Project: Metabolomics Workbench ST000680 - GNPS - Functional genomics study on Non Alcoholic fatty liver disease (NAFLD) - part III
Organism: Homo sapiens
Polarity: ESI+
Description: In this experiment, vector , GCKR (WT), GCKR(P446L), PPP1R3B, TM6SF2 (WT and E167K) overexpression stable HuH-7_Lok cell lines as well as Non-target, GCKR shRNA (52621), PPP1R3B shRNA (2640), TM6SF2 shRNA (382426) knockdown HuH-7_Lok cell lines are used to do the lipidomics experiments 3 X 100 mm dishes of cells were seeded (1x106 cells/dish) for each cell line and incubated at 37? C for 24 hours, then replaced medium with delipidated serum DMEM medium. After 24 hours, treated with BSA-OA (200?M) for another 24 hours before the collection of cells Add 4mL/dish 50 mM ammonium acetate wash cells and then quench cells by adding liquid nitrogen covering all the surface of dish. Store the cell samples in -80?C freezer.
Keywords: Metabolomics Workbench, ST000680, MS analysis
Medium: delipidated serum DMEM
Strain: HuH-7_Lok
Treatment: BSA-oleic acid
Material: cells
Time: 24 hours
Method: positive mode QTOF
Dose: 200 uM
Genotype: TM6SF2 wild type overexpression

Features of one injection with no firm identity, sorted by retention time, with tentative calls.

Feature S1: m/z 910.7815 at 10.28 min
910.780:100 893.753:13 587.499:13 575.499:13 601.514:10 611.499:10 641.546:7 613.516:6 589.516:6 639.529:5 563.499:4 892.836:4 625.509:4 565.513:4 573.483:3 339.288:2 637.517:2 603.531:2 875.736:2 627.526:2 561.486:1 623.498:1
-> Composition C58H104NO6+; not identified further. This scan alone may not settle the call.

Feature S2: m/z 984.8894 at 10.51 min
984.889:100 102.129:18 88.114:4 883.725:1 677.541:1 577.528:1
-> Tentative composition C63H118NO6+. This scan alone may not settle the call.

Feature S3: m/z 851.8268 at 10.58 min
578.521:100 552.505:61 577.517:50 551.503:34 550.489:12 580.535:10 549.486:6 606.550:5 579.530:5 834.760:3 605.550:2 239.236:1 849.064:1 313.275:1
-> Tentative composition C54H108NO5+. The selected precursor is its M+1 isotope peak.

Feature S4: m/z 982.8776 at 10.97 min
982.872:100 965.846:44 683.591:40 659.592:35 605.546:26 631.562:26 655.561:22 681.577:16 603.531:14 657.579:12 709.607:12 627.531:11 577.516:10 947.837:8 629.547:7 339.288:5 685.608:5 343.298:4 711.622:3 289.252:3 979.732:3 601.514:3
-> Composition C63H116NO6+; not identified further. This scan alone may not settle the call.

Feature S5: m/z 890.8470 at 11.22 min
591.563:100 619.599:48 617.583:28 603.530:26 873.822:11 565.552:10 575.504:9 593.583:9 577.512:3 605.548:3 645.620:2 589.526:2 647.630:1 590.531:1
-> Composition C57H112NO5+; not identified further.

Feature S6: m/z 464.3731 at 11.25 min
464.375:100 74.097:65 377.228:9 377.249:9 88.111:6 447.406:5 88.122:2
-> Tentative composition C28H50NO4+. This scan alone may not settle the call. (p = 0.73).
Peak assignments: 464.375 precursor | 74.097 C4H12N+

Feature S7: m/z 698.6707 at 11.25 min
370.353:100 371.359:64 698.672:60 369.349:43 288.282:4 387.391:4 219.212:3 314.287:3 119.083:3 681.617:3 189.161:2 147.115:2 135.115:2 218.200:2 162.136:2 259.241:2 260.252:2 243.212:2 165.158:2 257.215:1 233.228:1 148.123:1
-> Tentative composition C47H86NO2+. The selected precursor is its M+2 isotope peak.

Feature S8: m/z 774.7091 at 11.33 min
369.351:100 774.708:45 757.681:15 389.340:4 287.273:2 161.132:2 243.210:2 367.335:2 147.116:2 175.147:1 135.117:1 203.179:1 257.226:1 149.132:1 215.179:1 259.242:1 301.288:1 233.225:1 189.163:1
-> Tentatively the lipid CE 26:4 (C53H88O2, [M+NH4]+). (p = 0.65).
Peak assignments: 774.708 precursor | 757.681 C53H89O2+ (NH3 lost) | 389.340 C26H45O2+ | 369.351 C27H45+

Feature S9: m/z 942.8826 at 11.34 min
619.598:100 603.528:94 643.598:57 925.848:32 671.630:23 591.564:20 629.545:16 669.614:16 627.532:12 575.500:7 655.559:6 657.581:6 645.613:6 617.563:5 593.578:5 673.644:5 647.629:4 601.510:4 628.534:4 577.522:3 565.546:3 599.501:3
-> Tentative composition C61H116NO5+. This scan alone may not settle the call.

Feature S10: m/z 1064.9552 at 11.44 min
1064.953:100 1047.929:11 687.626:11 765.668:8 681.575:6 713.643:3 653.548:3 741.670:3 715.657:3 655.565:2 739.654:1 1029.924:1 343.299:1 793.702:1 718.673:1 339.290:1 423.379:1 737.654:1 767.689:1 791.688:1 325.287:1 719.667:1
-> Tentative composition C69H126NO6+. Likely class: Glycerolipids. (p = 0.88).
Peak assignments: 1064.953 precursor | 1047.929 C69H123O6+ (NH3 lost) | 1029.924 C69H121O5+ (H2O + NH3 lost) | 793.702 C53H93O4+ | 791.688 C53H91O4+ | 767.689 C51H91O4+ | 765.668 C50H87NO4+• | 719.667 C50H87O2+ | 718.673 C46H88NO4+ | 715.657 C47H87O4+ | 713.643 C47H85O4+ | 687.626 C45H83O4+ | 655.565 C43H75O4+ | 653.548 C43H73O4+ | 343.299 C24H39O+ | 339.290 C21H39O3+ | 325.287 C24H37+

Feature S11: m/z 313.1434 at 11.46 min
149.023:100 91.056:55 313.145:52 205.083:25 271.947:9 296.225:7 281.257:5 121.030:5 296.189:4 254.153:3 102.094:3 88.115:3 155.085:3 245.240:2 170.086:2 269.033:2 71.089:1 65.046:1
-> Tentative composition C19H21O4+. The call may need more than this one scan. (p = 0.58).
Peak assignments: 313.145 precursor | 149.023 C8H5O3+
Structure candidates for C19H20O4 [M+H]+, most likely first: 48% Benzyl butyl phthalate, CCCCOC(=O)c1ccccc1C(=O)OCc1ccccc1 | 52% something else

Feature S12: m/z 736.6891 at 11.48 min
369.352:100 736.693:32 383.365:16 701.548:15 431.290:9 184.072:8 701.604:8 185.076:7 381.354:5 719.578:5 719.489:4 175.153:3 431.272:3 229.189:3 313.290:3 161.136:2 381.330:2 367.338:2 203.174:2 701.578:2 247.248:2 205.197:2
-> Tentatively the lipid CE 23:2 (C50H86O2, [M+NH4]+). (p = 0.51).
Peak assignments: 736.693 precursor | 383.365 C28H47+ | 381.354 C28H45+ | 369.352 C27H45+

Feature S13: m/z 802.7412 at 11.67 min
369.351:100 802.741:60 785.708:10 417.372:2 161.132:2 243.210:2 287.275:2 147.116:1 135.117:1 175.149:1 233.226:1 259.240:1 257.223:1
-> Tentatively the lipid CE 28:4 (C55H92O2, [M+NH4]+). (p = 0.70).
Peak assignments: 802.741 precursor | 369.351 C27H45+

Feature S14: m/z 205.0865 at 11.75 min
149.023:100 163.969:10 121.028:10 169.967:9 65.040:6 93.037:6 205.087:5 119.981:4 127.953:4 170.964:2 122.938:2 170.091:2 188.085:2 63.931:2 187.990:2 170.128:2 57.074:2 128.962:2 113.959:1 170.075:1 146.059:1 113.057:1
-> [M+H-H2O]+ of C12H14O4; probably Monobutyl phthalate, CCCCOC(=O)c1ccccc1C(=O)O or a near isomer. Likely class: Benzene and substituted derivatives. (p = 0.83).
Peak assignments: 205.087 precursor | 149.023 C8H5O3+ (C4H8 lost) | 121.028 C7H5O2+ (C5H8O lost)
Structure candidates for C12H14O4 [M+H-H2O]+, most likely first: 39% Monobutyl phthalate, CCCCOC(=O)c1ccccc1C(=O)O | 61% something else

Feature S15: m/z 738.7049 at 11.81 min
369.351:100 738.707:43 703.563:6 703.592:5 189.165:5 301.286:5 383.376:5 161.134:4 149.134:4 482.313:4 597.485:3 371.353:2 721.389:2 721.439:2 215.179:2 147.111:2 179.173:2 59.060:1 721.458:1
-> Tentatively the lipid CE 23:1 (C50H88O2, [M+NH4]+). This scan alone may not settle the call. (p = 0.65).
Peak assignments: 738.707 precursor | 369.351 C27H45+

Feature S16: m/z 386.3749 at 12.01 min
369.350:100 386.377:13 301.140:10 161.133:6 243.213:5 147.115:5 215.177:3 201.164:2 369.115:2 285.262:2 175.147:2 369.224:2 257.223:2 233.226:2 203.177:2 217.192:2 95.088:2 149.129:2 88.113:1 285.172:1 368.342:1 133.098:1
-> Ranked ion formulas (unconfirmed): C27H48N+ (score 0.43, explains 47%). Losses from the precursor: NH3 to 369.350. Fragments with one fitting formula: 161.133 C12H17+.
